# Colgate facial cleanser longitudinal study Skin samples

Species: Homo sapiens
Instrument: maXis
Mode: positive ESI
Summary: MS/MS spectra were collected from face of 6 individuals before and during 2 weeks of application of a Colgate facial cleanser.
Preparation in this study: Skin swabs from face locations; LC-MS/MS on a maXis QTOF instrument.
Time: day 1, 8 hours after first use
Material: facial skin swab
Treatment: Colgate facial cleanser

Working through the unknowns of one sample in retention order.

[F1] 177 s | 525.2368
327.163:999 C13H27O9+, 267.159:642 C15H23O4+, 137.064:460, 328.170:294, 281.143:276, 163.078:242, 346.170:222, 345.172:214 C20H25O5+, 265.142:206 C15H21O4+, 328.142:193, 133.067:173, 207.109:155, 181.054:142, 164.091:136, 147.078:127, 370.158:120, 405.188:107 C22H29O7+, 267.088:106
Assignment: Likely formula C26H36O11 ([M+H]+, ion C26H37O11+). A better scan would help confirm this. Estimated probability 0.71.
Possible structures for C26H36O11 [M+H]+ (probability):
- Secoisolariciresinol monoglucoside, COc1cc(CC(CO)C(COC2OC(CO)C(O)C(O)C2O)Cc2ccc(O)c(OC)c2)ccc1O 0.24
- COc1cc(CC(CO)C(CO)Cc2ccc(OC3OC(CO)C(O)C(O)C3O)c(OC)c2)ccc1O 0.04
- not listed 0.72

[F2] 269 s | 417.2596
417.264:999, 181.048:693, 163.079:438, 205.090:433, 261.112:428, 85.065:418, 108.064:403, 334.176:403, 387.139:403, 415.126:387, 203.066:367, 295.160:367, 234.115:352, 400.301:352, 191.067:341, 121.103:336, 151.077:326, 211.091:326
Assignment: Best ion formula, uncertain: C23H38NaO5+. This ion alone may not settle the call. Some main peaks are unassigned, so the spectrum may be mixed.

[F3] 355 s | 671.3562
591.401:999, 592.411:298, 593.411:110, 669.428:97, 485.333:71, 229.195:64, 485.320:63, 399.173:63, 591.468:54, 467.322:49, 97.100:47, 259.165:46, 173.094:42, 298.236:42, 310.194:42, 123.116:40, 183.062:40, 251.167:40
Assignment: Neutral losses: SO3 to 591.401. Ranked ion formulas (unconfirmed): C33H57N2O8P2+ 0.18. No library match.

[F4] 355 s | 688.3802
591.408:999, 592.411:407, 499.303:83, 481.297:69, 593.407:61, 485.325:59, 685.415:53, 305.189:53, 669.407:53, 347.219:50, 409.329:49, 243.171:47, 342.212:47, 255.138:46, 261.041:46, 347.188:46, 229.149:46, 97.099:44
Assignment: Best ion formula, uncertain: C34H59NO11P+.

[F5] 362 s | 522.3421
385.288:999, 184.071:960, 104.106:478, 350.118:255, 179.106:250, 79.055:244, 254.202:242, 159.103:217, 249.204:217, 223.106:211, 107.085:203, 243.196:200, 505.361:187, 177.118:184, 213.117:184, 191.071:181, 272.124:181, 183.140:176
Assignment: By mass alone: 104.106 C5H14NO+, 79.055 C6H7+. Often a marker: 104.106 (choline); isomers are possible. Formula: undetermined. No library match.

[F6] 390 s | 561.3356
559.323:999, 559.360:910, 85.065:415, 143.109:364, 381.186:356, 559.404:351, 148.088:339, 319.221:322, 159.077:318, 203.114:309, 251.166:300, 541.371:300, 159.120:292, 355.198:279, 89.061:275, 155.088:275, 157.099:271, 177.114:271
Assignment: By mass alone: 89.061 C4H9O2+. Often a marker: 89.061 (polyethylene glycol unit); isomers are possible. Formula: undetermined. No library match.

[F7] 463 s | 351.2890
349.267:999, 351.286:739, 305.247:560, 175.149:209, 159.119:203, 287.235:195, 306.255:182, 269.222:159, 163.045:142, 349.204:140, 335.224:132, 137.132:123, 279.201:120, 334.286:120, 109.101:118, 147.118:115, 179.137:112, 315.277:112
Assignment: Best ion formula, uncertain: C22H39O3+.
